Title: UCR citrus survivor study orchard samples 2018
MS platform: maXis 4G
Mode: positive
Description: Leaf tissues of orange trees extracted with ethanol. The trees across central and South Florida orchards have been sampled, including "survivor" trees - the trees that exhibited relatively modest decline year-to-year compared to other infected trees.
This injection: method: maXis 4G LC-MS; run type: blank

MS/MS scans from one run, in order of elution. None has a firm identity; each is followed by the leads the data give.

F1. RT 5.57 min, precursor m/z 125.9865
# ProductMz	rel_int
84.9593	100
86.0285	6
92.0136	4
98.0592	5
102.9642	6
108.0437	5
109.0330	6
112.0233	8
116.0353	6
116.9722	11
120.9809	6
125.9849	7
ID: Reads as inorganic or metal-containing ion. A better scan would help confirm this.

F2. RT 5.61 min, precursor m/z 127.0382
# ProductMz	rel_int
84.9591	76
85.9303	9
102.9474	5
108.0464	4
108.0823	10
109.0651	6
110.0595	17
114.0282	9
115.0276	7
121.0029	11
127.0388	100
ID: Tentative composition C6H7O3+. A better scan would help confirm this.

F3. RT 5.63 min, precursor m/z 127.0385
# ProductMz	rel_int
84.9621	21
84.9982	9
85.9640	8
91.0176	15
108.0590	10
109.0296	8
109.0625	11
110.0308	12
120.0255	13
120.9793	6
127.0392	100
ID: Tentative composition C6H7O3+. A better scan would help confirm this.

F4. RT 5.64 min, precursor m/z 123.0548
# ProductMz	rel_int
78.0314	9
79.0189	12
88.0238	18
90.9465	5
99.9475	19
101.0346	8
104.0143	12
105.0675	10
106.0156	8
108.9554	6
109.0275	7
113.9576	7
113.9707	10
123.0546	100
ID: Tentative composition C6H7N2O+. A better scan would help confirm this.

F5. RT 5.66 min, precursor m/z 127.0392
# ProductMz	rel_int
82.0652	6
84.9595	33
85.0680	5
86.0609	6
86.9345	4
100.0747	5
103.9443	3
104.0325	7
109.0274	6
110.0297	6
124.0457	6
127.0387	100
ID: Tentative composition C6H7O3+.

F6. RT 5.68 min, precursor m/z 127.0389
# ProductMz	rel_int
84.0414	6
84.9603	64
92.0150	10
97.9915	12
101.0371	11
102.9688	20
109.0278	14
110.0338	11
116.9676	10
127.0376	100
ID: Tentative composition C6H7O3+.

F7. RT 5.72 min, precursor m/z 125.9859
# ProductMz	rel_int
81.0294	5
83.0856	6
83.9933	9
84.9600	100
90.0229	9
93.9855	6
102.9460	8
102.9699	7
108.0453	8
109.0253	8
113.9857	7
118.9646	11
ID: Probably not a sample metabolite as such: calcium adduct ion, CaC3H4NO2+.

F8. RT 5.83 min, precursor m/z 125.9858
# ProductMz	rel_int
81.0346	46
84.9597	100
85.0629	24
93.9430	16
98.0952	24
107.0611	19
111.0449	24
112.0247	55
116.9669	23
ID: Reads as inorganic or metal-containing ion. A better scan would help confirm this.

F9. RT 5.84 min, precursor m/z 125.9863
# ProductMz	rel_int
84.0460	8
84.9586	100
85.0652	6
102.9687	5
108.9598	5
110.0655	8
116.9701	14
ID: Reads as inorganic or metal-containing ion.

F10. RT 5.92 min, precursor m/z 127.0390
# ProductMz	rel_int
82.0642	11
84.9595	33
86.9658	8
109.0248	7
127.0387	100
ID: Tentative composition C6H7O3+.

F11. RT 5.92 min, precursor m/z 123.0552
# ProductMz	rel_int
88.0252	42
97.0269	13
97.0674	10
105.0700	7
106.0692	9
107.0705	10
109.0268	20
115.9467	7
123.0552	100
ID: Tentative composition C6H7N2O+.

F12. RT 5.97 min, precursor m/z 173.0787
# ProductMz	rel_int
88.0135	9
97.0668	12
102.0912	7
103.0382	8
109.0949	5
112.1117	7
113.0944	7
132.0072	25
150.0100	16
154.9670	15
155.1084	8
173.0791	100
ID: Small ions: 103.0382 C4H7O3+.

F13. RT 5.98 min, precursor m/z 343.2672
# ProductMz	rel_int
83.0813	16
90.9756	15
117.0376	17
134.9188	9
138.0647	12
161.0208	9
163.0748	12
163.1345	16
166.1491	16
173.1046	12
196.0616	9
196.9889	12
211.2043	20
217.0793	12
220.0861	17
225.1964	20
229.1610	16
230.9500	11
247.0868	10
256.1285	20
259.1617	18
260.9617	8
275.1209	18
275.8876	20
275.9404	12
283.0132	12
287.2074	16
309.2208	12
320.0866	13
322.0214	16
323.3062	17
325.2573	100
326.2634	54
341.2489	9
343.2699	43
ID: Mass differences fit H2O to 325.2573. Tentative formulas, best first: C20H39O2S+ (28% of fragment height).

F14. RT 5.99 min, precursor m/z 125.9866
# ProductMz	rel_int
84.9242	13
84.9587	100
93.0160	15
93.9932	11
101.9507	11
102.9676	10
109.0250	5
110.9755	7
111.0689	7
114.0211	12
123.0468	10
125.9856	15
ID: Reads as inorganic or metal-containing ion. A better scan would help confirm this.

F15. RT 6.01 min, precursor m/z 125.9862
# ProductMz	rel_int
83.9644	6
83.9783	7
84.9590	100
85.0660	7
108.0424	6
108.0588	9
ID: Reads as inorganic or metal-containing ion.
